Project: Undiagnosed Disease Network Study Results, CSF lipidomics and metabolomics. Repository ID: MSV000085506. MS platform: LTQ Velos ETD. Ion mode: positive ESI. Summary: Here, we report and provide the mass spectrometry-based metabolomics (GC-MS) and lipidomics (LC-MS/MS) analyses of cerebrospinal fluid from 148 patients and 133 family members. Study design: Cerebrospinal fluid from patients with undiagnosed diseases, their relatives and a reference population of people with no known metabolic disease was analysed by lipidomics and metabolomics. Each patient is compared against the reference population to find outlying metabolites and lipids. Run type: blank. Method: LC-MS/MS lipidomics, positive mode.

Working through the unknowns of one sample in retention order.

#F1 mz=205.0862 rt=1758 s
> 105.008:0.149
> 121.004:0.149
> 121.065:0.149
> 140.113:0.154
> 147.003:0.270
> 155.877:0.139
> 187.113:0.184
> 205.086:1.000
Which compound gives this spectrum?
Ion formula probably C12H13O3+. A better scan would help confirm this.

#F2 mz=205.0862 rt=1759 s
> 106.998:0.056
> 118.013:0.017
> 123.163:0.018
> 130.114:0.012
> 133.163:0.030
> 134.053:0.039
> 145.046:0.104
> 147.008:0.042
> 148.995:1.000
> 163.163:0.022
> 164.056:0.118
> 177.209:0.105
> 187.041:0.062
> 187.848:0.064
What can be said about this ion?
Ion formula probably C12H13O3+. A better scan would help confirm this. Some main peaks are unassigned, so the spectrum may be mixed.

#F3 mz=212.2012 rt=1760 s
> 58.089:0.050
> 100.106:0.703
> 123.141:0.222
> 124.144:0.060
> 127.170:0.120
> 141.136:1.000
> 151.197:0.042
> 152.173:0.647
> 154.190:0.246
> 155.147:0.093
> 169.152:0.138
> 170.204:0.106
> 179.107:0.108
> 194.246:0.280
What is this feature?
Ion formula probably C13H26NO+. A better scan would help confirm this. Some main peaks are unassigned, so the spectrum may be mixed.

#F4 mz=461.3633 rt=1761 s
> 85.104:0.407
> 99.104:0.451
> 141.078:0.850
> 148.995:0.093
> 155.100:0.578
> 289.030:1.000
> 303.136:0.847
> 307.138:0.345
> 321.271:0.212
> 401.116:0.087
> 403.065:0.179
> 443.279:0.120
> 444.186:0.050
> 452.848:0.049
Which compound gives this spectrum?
Ion formula probably C29H49O4+. Another ion of the same compound would help confirm this. Some main peaks are unassigned, so the spectrum may be mixed.

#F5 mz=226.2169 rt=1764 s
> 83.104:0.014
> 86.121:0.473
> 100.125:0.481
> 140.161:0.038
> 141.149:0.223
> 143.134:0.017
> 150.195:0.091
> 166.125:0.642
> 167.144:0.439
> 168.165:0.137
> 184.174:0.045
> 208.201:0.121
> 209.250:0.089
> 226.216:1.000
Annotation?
Losses from the precursor: C3H9N to 167.144. Ion formula probably C14H28NO+. A better scan would help confirm this.

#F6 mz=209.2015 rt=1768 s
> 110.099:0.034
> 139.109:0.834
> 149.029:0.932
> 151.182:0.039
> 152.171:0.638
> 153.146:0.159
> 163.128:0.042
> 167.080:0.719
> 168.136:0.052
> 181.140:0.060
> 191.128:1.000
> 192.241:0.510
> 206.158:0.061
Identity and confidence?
Ion formula probably C13H25N2+. A better scan would help confirm this.

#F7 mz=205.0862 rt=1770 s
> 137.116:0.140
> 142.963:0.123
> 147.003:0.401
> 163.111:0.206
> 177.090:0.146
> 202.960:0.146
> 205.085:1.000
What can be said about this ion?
Ion formula probably C12H13O3+. A better scan would help confirm this.

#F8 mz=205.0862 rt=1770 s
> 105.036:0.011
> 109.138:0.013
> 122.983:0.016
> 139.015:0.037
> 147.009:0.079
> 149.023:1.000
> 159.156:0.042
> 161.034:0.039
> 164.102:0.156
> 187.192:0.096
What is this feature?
Losses from the precursor: C4H8 to 149.023. Ion C12H13O3+, likely [M+H]+ of C12H12O3; structure open. Estimated probability 0.85.

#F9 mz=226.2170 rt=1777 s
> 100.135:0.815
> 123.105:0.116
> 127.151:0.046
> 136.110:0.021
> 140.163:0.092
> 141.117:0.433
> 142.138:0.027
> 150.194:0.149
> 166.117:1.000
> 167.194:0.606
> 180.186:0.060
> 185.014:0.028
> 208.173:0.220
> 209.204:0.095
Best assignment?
Ion formula probably C14H28NO+. A better scan would help confirm this. Some main peaks are unassigned, so the spectrum may be mixed.

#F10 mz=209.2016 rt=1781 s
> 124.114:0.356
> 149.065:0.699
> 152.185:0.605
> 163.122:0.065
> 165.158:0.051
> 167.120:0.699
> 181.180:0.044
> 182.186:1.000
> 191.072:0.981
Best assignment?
The ion is C13H25N2+. A better scan would help confirm this.

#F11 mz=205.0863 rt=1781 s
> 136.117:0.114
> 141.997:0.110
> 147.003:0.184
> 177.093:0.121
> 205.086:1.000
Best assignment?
The ion is C12H13O3+. A better scan would help confirm this.

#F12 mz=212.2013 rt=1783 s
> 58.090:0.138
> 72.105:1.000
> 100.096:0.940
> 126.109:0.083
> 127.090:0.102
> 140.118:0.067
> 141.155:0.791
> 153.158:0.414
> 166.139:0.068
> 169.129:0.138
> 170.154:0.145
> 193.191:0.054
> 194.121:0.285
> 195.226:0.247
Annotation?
Losses from the precursor: C3H6 to 170.154. Ion formula probably C13H26NO+. A better scan would help confirm this. Some main peaks are unassigned, so the spectrum may be mixed.

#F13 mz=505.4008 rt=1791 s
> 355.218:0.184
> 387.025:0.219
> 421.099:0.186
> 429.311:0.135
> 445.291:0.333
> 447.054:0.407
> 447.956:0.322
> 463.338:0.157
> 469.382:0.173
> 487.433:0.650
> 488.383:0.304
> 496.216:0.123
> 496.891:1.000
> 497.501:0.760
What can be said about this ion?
Losses from the precursor: 2 H2O to 469.382. Ion formula probably C30H53N2O4+. A better scan would help confirm this. Some main peaks are unassigned, so the spectrum may be mixed.

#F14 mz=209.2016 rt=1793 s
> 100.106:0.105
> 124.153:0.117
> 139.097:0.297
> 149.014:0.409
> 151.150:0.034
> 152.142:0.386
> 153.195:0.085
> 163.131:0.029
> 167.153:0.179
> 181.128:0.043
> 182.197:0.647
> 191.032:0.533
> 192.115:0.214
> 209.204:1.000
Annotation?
The ion is C13H25N2+. A better scan would help confirm this.

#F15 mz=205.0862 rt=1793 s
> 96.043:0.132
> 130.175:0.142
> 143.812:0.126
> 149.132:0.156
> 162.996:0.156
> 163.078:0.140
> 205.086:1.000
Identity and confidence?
Ion formula probably C12H13O3+. A better scan would help confirm this.

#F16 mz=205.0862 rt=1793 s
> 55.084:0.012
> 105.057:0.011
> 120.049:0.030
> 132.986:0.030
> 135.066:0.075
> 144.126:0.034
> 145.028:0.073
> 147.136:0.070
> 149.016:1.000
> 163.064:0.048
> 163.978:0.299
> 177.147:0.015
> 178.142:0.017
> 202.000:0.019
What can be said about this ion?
Ion formula probably C12H13O3+. A better scan would help confirm this. Some main peaks are unassigned, so the spectrum may be mixed.

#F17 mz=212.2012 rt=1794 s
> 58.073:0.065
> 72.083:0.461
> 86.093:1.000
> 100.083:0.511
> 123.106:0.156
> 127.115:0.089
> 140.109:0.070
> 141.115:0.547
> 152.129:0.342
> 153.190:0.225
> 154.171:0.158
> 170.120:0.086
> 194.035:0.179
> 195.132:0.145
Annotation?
Ion formula probably C13H26NO+. Some main peaks are unassigned, so the spectrum may be mixed.

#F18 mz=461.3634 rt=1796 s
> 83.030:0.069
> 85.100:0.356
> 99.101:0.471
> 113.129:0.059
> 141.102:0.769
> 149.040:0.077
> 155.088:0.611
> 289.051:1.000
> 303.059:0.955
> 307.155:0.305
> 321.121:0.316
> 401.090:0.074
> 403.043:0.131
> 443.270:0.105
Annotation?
Ion formula probably C29H49O4+. Another ion of the same compound would help confirm this. Some main peaks are unassigned, so the spectrum may be mixed.

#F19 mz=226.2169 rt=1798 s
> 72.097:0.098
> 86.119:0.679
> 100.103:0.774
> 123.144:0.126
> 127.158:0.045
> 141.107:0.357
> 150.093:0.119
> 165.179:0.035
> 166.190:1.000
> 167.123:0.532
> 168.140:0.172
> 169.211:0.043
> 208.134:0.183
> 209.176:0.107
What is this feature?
Fragments with one fitting formula: 168.140 C10H18NO+.

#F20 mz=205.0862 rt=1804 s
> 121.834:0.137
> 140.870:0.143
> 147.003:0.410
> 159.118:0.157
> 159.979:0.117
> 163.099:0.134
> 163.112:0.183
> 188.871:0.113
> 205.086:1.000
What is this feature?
Ion formula probably C12H13O3+. A better scan would help confirm this.

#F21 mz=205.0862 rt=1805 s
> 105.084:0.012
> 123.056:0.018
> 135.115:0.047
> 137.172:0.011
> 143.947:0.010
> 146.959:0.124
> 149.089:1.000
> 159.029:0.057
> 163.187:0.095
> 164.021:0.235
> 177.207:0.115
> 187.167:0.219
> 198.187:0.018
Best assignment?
Ion formula probably C12H13O3+. A better scan would help confirm this. Some main peaks are unassigned, so the spectrum may be mixed.

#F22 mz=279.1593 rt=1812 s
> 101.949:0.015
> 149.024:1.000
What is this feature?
Ion C16H23O4+, likely [M+H]+ of C16H22O4; structure open. Likely class: Benzene and substituted derivatives. A better scan would help confirm this. Estimated probability 0.77.
Ranked candidates for C16H22O4 [M+H]+: 0.27 Dibutyl phthalate, CCCCOC(=O)c1ccccc1C(=O)OCCCC | 0.06 Diisobutyl phthalate, CC(C)COC(=O)c1ccccc1C(=O)OCC(C)C | 0.06 Octyl hydrogen phthalate, CCCCCCCCOC(=O)c1ccccc1C(=O)O | 0.61 something else

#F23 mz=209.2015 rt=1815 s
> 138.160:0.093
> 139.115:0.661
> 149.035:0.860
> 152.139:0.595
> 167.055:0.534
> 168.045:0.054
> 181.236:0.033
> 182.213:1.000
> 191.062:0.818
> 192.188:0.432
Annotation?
Reads as siloxane background ion. A better scan would help confirm this. Estimated probability 0.92.

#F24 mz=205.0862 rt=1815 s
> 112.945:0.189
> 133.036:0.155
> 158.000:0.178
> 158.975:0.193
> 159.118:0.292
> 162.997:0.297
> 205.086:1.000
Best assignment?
The ion is C12H13O3+. A better scan would help confirm this.

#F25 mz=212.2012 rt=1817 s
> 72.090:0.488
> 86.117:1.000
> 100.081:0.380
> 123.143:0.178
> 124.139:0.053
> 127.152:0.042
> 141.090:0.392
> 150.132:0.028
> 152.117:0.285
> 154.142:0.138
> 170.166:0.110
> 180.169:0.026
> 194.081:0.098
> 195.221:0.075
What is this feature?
Ion formula probably C13H26NO+. Some main peaks are unassigned, so the spectrum may be mixed.

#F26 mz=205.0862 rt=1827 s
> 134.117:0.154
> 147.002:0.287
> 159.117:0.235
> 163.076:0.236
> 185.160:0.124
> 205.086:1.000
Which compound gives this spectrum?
Losses from the precursor: C2H2O to 163.076. Ion formula probably C12H13O3+. A better scan would help confirm this.

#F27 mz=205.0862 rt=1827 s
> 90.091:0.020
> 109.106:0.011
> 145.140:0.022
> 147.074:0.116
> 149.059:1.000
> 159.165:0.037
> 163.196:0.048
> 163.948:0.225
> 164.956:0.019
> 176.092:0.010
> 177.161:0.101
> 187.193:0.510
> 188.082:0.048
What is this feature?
Ion formula probably C12H13O3+. Estimated probability 0.55.

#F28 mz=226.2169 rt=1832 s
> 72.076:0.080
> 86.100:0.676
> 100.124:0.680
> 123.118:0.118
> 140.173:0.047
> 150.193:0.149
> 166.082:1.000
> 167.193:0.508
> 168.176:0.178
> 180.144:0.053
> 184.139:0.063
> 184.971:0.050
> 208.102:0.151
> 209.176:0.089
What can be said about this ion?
Ion formula probably C14H28NO+. A better scan would help confirm this.

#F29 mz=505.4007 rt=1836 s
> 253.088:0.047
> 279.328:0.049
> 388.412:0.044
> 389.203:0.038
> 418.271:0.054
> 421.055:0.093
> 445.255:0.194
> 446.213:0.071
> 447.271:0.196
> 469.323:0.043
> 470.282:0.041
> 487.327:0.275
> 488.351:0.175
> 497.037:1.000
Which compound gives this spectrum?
Ion formula probably C30H53N2O4+. A better scan would help confirm this. Some main peaks are unassigned, so the spectrum may be mixed.
